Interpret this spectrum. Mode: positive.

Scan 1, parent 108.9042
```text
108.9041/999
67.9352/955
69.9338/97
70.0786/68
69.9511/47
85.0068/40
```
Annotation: Likely inorganic or metal-containing ion.
